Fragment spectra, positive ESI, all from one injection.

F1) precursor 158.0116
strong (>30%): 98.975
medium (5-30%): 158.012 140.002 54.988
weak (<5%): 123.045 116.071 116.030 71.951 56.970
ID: Reads as inorganic or metal-containing ion. Estimated probability 0.80. Eluted at 215 s.

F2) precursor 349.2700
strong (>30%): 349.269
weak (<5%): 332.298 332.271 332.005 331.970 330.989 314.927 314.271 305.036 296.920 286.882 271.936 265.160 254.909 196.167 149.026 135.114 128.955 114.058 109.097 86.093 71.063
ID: No annotation. Eluted at 228 s.

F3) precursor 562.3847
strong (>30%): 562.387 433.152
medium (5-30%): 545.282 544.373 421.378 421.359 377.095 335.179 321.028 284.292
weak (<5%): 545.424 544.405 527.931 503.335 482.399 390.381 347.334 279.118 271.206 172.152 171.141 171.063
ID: Best ion formula, uncertain: C29H57NO7P+. Eluted at 231 s.

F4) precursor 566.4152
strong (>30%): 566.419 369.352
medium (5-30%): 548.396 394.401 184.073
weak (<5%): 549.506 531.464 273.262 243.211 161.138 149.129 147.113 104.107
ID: A weak lead: LPC 21:0, C29H60NO7P, [M+H]+. Estimated probability 0.61. Eluted at 239 s.
Peaks:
  104.107: C5H14NO+
  184.073: C5H15NO4P+
  369.352: C27H45+ loss of C2H16NO7P
  394.401: C26H52NO+ loss of C3H9O6P
  566.419: C29H61NO7P+ (precursor)

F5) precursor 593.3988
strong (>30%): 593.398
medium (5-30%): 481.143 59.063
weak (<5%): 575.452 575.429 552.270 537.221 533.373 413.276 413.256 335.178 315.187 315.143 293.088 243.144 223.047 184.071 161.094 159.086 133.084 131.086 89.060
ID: Small ions: 131.086 C10H11+, 89.060 C4H9O2+. Eluted at 246 s.

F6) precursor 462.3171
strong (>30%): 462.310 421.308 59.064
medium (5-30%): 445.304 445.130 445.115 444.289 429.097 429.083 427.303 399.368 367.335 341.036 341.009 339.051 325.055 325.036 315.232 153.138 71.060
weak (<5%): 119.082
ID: Small ions: 153.138 C9H17N2+, 71.060 C3H7N2+. Eluted at 248 s.

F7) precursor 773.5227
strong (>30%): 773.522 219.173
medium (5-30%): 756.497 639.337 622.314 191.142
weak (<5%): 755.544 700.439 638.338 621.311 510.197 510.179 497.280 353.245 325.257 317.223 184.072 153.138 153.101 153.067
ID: Losses from the precursor: NH3 to 756.497. Small ions: 153.138 C9H17N2+. Eluted at 282 s.

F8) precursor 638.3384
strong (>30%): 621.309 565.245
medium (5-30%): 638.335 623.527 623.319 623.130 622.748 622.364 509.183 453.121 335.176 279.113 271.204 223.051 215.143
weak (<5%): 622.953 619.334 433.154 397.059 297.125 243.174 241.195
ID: Best ion formula, uncertain: C33H54NO7P2+. Estimated probability 0.59. Eluted at 284 s.
Peaks:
  215.143: C15H19O+
  223.051: C11H12O3P+
  271.204: C19H27O+
  397.059: C17H19O7P2+
  453.121: C21H27O7P2+ loss of C12H27N
  509.183: C25H35O7P2+ loss of C8H19N
  565.245: C29H43O7P2+ loss of C4H11N
  621.309: C33H51O7P2+ loss of NH3
  638.335: C33H54NO7P2+ (precursor)
Chance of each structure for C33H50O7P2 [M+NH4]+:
  0.39 CC(C)(C)c1ccc(OP2OCC3(CO2)COP(=O)(Oc2ccc(C(C)(C)C)cc2C(C)(C)C)OC3)c(C(C)(C)C)c1
  0.61 something else

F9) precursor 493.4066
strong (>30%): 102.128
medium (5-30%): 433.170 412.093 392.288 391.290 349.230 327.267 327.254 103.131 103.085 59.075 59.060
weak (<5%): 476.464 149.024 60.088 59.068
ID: Best ion formula, uncertain: C30H54NO4+. The selected precursor is its M+1 isotope peak. Estimated probability 0.77. Eluted at 311 s.

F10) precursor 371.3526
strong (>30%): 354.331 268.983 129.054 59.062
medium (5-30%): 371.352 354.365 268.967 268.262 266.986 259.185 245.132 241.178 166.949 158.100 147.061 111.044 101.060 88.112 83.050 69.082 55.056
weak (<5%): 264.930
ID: Small ions: 88.112 C5H14N+, 83.050 C5H7O+. Eluted at 313 s.

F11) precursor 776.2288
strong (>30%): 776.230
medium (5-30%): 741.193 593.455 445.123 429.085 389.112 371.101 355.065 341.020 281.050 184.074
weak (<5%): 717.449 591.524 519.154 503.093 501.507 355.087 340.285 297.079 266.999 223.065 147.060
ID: Reads as siloxane background ion. Estimated probability 0.95. Eluted at 333 s.

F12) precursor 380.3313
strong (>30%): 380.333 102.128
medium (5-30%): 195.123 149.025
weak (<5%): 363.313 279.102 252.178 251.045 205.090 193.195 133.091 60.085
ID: Small ions: 102.128 C6H16N+. Formula candidates: C27H42N+ (47% of fragment height). Eluted at 350 s.

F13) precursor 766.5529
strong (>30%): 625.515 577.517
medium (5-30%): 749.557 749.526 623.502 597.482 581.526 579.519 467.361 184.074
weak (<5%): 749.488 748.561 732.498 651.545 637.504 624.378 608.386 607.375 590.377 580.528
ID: Best ion formula, uncertain: C40H81NO10P+. Eluted at 353 s.
Peaks:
  184.074: C5H15NO4P+
  577.517: C37H69O4+ loss of C3H12NO6P
  625.515: C34H74O7P+ loss of C6H7NO3
  749.526: C40H78O10P+ loss of NH3

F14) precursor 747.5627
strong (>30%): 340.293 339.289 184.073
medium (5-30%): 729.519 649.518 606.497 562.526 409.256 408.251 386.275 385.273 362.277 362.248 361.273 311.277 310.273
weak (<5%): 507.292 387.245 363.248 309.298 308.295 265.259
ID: Best ion formula, uncertain: C40H80N2O8P+. Estimated probability 0.76. Eluted at 363 s.
Peaks:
  184.073: C5H15NO4P+
  310.273: C19H36NO2+
  362.248: C25H32NO+

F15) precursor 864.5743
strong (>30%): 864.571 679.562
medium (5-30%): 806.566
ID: Best ion formula, uncertain: C48H83NO10P+. Eluted at 364 s.

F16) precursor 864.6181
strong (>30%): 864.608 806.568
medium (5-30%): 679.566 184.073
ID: Best ion formula, uncertain: C46H88NO11S+. The selected precursor is its M+2 isotope peak. Eluted at 377 s.

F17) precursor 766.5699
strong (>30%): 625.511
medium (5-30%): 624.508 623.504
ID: Best ion formula, uncertain: C44H81NO7P+. Likely class: Glycerophospholipids. Estimated probability 0.82. Eluted at 378 s.
Peaks:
  623.504: C41H67O4+ loss of C3H14NO3P
  624.508: C37H71NO4P+ loss of C7H10O3

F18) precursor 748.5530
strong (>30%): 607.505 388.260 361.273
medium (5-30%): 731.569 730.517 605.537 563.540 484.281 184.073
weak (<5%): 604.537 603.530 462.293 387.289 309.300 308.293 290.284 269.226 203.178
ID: Formula candidates: C40H79NO9P+ (95% of fragment height). Eluted at 381 s.

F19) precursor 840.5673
strong (>30%): 840.567 782.571 699.535 655.566
medium (5-30%): 184.073
ID: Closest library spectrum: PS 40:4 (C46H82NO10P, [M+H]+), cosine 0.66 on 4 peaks; too weak to name it. Eluted at 384 s.

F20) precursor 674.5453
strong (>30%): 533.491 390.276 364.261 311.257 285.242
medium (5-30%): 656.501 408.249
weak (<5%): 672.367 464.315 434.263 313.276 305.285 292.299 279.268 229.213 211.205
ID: Formula candidates: C38H77NO6P+ (90% of fragment height). Assuming C38H77NO6P+: peaks explained: 533.491 C35H65O3+, 408.249 C19H39NO6P+, 390.276 C20H41NO4P+, 311.257 C19H35O3+, 292.299 C20H38N+, 285.242 C17H33O3+. Eluted at 398 s.

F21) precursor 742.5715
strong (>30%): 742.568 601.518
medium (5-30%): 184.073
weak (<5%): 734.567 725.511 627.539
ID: Likely formula C42H80NO7P ([M+H]+, ion C42H81NO7P+). This scan alone may not settle the call. Estimated probability 0.73. Eluted at 406 s.
Peaks:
  184.073: C5H15NO4P+
  601.518: C39H69O4+ loss of C3H12NO3P
  742.568: C42H81NO7P+ (precursor)

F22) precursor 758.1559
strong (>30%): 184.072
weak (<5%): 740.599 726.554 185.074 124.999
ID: No annotation. Eluted at 408 s.

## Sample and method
Source: Mus musculus
Strain: C57BL/6
Time: 24 weeks of age
Treatment: high-fat diet, diet reversed to control
Material: sciatic nerve
Dataset: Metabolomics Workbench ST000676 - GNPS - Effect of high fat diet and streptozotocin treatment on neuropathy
